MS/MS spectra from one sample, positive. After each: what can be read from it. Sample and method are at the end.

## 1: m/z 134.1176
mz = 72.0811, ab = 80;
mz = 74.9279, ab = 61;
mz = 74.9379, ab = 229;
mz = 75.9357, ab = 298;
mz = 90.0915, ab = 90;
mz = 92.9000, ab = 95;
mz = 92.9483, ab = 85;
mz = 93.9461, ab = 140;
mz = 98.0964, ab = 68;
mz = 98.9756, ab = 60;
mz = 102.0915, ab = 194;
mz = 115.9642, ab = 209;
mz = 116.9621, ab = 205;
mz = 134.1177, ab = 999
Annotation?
Ion C6H16NO2+, likely [M+H]+ of C6H15NO2; structure open. RT 0.3 min.

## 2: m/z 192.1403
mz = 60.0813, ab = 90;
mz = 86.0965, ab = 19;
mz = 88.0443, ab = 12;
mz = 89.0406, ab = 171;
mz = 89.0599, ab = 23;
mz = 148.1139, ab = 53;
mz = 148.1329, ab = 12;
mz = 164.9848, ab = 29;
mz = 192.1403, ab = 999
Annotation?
No confident formula. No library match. RT 0.3 min.

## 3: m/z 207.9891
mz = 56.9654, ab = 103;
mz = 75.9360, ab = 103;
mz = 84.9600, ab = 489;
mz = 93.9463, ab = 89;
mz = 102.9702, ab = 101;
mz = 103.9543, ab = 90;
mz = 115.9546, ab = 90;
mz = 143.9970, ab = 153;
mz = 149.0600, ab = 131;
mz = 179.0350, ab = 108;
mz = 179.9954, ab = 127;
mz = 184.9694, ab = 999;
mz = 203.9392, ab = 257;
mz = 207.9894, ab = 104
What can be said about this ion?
Reads as inorganic or metal-containing ion. (p = 0.80). RT 0.2 min.

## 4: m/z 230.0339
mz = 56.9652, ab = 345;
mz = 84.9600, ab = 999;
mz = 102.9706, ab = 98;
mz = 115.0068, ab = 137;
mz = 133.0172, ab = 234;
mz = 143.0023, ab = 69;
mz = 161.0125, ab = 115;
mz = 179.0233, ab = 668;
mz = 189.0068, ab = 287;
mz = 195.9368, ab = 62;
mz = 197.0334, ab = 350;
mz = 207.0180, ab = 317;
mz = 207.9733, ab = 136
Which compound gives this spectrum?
Reads as calcium adduct ion (CaC7H12NO5+). (p = 0.87). RT 0.4 min.

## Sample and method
Instrument: Q Exactive
Preparation in this study: Sigma standard mixtures with sulfadimethoxine as internal standard; C18 reversed-phase UHPLC on Thermo Q Exactive, LC-MS/MS, 5 µL injection.
Sample: method: C18 reversed-phase UHPLC, Q Exactive, LC-MS/MS; material: Sigma chemical standard mixture; run type: standard
Study: ONR - Primary - Standards
Tags: metabolomics, ONR, SEED, Standards
